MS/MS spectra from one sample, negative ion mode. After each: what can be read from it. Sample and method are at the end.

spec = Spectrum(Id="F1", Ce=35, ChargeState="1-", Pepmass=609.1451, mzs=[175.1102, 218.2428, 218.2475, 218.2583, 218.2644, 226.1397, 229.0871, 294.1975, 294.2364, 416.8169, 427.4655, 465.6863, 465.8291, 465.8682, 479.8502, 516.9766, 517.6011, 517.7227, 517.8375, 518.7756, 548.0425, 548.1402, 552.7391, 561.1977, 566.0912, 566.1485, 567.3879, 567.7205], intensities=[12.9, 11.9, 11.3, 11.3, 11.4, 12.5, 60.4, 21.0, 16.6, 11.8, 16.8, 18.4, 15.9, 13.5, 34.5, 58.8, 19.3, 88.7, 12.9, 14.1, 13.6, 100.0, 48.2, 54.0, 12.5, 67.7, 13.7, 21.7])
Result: Ion formula probably C27H29O16-. Much of the strong signal is not assigned to this ion. RT 47.2 min.

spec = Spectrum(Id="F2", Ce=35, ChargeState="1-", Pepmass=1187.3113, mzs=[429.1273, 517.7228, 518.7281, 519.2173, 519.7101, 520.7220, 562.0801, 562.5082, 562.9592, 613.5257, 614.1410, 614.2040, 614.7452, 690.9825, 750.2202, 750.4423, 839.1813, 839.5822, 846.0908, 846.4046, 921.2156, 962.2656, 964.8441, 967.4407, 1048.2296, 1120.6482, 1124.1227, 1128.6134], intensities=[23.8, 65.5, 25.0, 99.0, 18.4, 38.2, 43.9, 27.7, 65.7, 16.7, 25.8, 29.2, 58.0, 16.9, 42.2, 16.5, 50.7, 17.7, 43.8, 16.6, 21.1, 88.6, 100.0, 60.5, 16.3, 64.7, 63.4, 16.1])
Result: Ion formula probably C54H59O30-. A better scan would help confirm this. Much of the strong signal is not assigned to this ion. RT 46.8 min.

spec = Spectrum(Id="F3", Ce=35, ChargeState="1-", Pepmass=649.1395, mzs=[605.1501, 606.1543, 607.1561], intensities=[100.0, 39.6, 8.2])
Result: Ion formula probably C29H29O17-. Confidence 0.84. RT 47.0 min.
Annotated peaks: 605.1501 C28H29O15- (loss of CO2)
Ranked candidates for C29H30O17 [M-H]-: Malonylapiin, O=C(O)CC(=O)OCC1OC(Oc2cc(O)c3c(=O)cc(-c4ccc(O)cc4)oc3c2)C(OC2OCC(O)(CO)C2O)C(O)C1O, p=0.26; O=C(O)CC(=O)OCC1(O)COC(OC2C(Oc3cc(O)c4c(=O)cc(-c5ccc(O)cc5)oc4c3)OC(CO)C(O)C2O)C1O, p=0.04; Vitexin 6''-O-malonyl 2''-O-xyloside, O=C(O)CC(=O)OCC1OC(c2c(O)cc(O)c3c(=O)cc(-c4ccc(O)cc4)oc23)C(OC2OCC(O)C(O)C2O)C(O)C1O, p=0.03; something else, p=0.67

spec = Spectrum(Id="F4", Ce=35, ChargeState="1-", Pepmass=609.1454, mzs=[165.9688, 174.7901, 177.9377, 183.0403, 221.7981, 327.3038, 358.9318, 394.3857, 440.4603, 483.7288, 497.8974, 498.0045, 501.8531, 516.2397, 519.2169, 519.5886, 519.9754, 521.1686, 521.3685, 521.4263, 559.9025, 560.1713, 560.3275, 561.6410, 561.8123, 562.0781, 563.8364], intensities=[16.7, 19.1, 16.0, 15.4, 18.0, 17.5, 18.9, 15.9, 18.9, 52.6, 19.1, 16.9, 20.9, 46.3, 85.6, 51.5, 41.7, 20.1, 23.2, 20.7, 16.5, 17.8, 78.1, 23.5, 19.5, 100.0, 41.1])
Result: Ion formula probably C27H29O16-. Much of the strong signal is not assigned to this ion. RT 46.3 min.

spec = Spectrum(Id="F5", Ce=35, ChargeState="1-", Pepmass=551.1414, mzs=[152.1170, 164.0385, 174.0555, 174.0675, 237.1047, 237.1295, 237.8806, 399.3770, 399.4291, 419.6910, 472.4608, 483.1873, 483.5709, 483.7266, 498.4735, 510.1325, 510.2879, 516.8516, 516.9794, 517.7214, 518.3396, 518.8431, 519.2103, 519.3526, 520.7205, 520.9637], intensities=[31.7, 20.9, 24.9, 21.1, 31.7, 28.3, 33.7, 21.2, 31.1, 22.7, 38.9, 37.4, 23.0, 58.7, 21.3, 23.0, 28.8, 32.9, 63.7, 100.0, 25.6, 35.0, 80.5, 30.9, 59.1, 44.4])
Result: Ion formula probably C25H27O14-. A better scan would help confirm this. Much of the strong signal is not assigned to this ion. RT 43.9 min.

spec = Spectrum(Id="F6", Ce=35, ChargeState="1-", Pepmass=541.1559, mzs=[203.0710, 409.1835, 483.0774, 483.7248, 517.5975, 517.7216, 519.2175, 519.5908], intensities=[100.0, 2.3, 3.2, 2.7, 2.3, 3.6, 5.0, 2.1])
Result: Ion formula probably C24H29O14-. Confidence 0.83. RT 47.1 min.
Annotated peaks: 203.0710 C12H11O3-

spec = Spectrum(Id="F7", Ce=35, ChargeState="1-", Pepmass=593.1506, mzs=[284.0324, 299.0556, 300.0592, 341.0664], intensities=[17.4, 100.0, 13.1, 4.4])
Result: [M-H]- of C27H30O15; probably 3'-Methoxyapiin, COc1cc(-c2cc(=O)c3c(O)cc(OC4OC(CO)C(O)C(O)C4OC4OCC(O)(CO)C4O)cc3o2)ccc1O or a near isomer. Confidence 0.76. RT 46.6 min.
Annotated peaks: 284.0324 C15H8O6-•; 299.0556 C16H11O6-; 341.0664 C18H13O7-

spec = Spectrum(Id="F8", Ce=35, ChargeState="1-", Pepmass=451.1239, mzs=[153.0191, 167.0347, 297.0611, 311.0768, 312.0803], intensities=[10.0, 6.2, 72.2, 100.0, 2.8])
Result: Ion formula probably C21H23O11-. Confidence 0.86. RT 44.5 min.
Annotated peaks: 153.0191 C7H5O4-; 167.0347 C8H7O4-; 297.0611 C13H13O8-; 311.0768 C14H15O8-
Ranked candidates: trichocarpin, O=C(OCc1ccccc1)c1cc(O)ccc1OC1OC(CO)C(O)C(O)C1O as [M+HCOO]-, p=0.30; COc1cc(C(=O)OCC2OC(Oc3ccc(O)cc3OC)C(O)C(O)C2O)ccc1O as [M-H]-, p=0.12; COc1cc(OC2OC(COC(=O)c3ccc(O)c(OC)c3)C(O)C(O)C2O)ccc1O as [M-H]-, p=0.11; something else, p=0.47

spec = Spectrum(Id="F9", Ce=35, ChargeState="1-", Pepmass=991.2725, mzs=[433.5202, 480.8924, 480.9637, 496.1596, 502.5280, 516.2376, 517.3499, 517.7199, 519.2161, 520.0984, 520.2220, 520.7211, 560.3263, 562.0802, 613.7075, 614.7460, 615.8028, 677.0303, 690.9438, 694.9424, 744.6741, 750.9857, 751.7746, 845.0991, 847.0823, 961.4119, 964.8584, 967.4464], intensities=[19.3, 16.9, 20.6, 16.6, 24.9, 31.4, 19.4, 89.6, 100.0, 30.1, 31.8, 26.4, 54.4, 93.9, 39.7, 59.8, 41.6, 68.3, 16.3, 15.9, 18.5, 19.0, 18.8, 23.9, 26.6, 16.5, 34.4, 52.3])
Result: Ion formula probably C45H51O25-. Much of the strong signal is not assigned to this ion. RT 46.0 min.

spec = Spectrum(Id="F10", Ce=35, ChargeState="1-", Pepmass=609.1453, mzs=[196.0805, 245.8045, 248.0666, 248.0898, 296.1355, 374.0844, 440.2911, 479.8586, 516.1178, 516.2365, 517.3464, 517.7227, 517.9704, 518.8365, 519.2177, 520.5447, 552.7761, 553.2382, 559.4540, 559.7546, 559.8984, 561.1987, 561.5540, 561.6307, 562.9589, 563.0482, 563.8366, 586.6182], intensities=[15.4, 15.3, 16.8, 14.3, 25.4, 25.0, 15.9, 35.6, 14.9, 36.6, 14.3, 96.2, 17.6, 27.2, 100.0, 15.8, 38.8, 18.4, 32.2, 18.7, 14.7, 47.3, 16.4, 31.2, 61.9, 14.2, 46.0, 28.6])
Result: Ion formula C27H29O16-; adduct and structure open. Much of the strong signal is not assigned to this ion. RT 45.3 min.

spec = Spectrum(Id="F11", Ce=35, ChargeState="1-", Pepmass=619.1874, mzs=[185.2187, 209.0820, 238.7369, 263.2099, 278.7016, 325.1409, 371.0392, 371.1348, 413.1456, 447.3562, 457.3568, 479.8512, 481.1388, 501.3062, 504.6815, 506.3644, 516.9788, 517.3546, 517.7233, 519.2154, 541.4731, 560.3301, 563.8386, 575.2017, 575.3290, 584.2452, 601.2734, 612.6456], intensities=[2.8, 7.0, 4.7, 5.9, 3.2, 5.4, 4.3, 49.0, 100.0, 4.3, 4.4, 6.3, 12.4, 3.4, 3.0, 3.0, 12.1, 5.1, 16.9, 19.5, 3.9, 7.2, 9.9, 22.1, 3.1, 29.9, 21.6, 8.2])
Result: Ion formula probably C26H35O17-. Confidence 0.90. RT 43.1 min.
Annotated peaks: 209.0820 C11H13O4-; 371.1348 C17H23O9-; 413.1456 C19H25O10-

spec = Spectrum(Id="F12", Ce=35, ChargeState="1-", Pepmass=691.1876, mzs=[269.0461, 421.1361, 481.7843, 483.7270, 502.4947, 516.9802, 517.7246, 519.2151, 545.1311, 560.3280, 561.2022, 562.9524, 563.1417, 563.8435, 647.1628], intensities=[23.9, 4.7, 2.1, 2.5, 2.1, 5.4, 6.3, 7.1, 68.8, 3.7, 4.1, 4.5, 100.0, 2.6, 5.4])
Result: Ion formula probably C32H35O17-. Confidence 0.81. RT 49.1 min.
Annotated peaks: 269.0461 C15H9O5-; 421.1361 C17H25O12-; 545.1311 C26H25O13-; 563.1417 C26H27O14-; 647.1628 C30H31O16- (loss of C2H4O)

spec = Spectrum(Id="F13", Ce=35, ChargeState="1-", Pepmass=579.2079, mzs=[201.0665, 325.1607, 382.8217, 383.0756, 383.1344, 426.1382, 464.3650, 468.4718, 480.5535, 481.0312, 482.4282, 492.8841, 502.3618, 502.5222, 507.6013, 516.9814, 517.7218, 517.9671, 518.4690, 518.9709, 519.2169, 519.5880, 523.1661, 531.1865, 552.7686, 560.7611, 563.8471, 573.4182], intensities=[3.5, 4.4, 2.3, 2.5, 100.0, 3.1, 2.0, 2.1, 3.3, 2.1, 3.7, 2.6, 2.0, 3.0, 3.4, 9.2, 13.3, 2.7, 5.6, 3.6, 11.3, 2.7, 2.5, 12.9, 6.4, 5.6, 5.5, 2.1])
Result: Ion formula probably C28H35O13-. Confidence 0.85. RT 45.4 min.
Annotated peaks: 383.1344 C18H23O9-; 531.1865 C27H31O11- (loss of CH4O2)

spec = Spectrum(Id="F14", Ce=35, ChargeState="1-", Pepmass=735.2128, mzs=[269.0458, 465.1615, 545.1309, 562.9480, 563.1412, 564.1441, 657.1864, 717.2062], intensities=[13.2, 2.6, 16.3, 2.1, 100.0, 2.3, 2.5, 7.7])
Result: Ion formula probably C34H39O18-. Confidence 0.54. RT 47.6 min.
Annotated peaks: 269.0458 C15H9O5-; 545.1309 C26H25O13-; 563.1412 C26H27O14-; 717.2062 C34H37O17- (loss of H2O)

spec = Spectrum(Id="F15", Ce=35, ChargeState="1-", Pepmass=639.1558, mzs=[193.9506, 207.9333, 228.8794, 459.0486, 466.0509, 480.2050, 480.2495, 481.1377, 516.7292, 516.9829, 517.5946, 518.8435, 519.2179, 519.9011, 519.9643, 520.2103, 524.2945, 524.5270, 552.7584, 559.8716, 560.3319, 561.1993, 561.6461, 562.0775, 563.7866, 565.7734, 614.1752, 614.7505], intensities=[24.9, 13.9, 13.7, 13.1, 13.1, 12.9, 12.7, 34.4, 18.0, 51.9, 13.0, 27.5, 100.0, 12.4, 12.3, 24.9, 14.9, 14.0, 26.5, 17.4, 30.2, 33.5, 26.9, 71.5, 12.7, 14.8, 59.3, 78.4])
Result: Ion formula probably C28H31O17-. Much of the strong signal is not assigned to this ion. RT 46.4 min.

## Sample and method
Listed for the study as a whole: Petroselinum crispum, blank sample
MS platform: LTQ-FT (Thermo Fisher Scientific)
Sample metadata: organism: Petroselinum crispum; tissue: root; cultivar: Paramount
Dataset: LC-MS analysis of parsley
